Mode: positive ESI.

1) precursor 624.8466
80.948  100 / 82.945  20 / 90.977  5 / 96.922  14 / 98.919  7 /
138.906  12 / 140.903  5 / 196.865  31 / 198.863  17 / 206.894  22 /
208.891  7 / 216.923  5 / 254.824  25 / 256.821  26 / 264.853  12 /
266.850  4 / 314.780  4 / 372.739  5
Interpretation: Likely inorganic or metal-containing ion. Elutes at 0.3 min.

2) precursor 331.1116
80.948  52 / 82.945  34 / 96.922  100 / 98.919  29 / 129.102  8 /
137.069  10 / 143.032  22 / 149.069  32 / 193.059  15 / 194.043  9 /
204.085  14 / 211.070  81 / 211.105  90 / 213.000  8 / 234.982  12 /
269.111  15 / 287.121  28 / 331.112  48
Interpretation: C11H20N2NaO8+; most likely C11H20N2O8 as [M+Na]+. No structure assigned. Likely class: Carboxylic acids and derivatives. Elutes at 0.3 min.
Ranked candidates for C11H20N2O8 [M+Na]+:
- NC(=O)CCC(NC(C=O)C(O)C(O)C(O)CO)C(=O)O (in silico) (14%)
- NC(CCC(=O)NC(C=O)C(O)C(O)C(O)CO)C(=O)O (4%)
- something else (82%)
Fragment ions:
- 331.112 = C11H20N2NaO8+ (precursor)
- 287.121 = C10H20N2NaO6+ (CO2 lost)
- 269.111 = C10H18N2NaO5+ (CH2O3 lost)
- 213.000 = C6H6NaO7+
- 211.105 = C8H16N2NaO3+
- 211.070 = C7H12N2NaO4+
- 204.085 = C6H15NNaO5+
- 194.043 = C7H9NNaO4+
- 193.059 = C7H10N2NaO3+
- 149.069 = C6H10N2NaO+
- 143.032 = C4H8NaO4+
- 137.069 = C5H10N2NaO+
- 129.102 = C6H13N2O+

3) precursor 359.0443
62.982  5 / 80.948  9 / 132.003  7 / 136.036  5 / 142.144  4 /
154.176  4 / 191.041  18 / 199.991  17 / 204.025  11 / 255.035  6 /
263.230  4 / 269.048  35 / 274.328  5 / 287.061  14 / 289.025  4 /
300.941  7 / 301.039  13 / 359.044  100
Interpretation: Tentative formulas, best first: C9H12N4NaO10+, score 0.10. Elutes at 0.3 min.

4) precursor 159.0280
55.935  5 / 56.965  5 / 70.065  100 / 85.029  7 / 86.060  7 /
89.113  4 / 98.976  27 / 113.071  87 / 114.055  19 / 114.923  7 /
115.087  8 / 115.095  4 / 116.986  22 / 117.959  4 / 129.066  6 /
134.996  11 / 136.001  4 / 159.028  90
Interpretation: Fragments with one fitting formula: 85.029 C4H5O2+. Elutes at 0.4 min.

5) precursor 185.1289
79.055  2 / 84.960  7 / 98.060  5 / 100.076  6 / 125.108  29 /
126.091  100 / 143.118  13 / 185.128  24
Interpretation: Likely N-[3-(2-oxopyrrolidin-1-yl)propyl]acetamide, CC(=O)NCCCN1CCCC1=O (C9H16N2O2, [M+H]+). Likely class: Pyrrolidines. Elutes at 0.7 min.
Ranked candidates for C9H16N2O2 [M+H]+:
- N-[3-(2-oxopyrrolidin-1-yl)propyl]acetamide, CC(=O)NCCCN1CCCC1=O (75%)
- something else (25%)
Fragment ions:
- 185.128 = C9H17N2O2+ (precursor)
- 143.118 = C7H15N2O+ (C2H2O lost)
- 126.091 = C7H12NO+ (piece *CCCN1CCCC1=O)
- 125.108 = C7H13N2+ (C2H4O2 lost)
- 100.076 = C5H10NO+ (C4H7NO lost)
- 98.060 = C5H8NO+ (C4H9NO lost)

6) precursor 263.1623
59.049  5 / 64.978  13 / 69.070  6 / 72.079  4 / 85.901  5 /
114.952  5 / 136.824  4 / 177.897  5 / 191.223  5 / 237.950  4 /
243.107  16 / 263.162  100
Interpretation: Composition C14H24NaO3+; not identified further. This ion alone may not settle the call. Elutes at 4.4 min.

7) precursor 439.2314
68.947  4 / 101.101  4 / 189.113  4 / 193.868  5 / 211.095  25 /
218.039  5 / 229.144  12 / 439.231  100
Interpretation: C21H36NaO8+; most likely C21H36O8 as [M+Na]+. No structure assigned. This scan alone may not settle the call. Elutes at 4.5 min.
Ranked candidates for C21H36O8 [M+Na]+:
- 9-[2-(8-carboxyoctanoyloxy)propoxy]-9-oxononanoic acid, CC(COC(=O)CCCCCCCC(=O)O)OC(=O)CCCCCCCC(=O)O (45%)
- something else (55%)
Fragment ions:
- 439.231 = C21H36NaO8+ (precursor)
- 229.144 = C12H21O4+
- 211.095 = C9H16NaO4+

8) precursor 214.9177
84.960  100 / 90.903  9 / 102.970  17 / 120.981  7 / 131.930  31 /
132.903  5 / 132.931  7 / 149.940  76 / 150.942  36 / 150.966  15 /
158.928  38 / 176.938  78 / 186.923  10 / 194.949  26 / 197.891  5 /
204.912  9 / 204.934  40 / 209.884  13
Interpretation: Likely inorganic or metal-containing ion. Elutes at 10.3 min.

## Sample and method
Species: Homo sapiens
MS platform: Q Exactive
Run details: material: blood serum; clinical group: rheumatoid arthritis; treatment: Rox diet; time: 14 days before diet
Study: Pilot Data - Human Rheumatoid arthritis
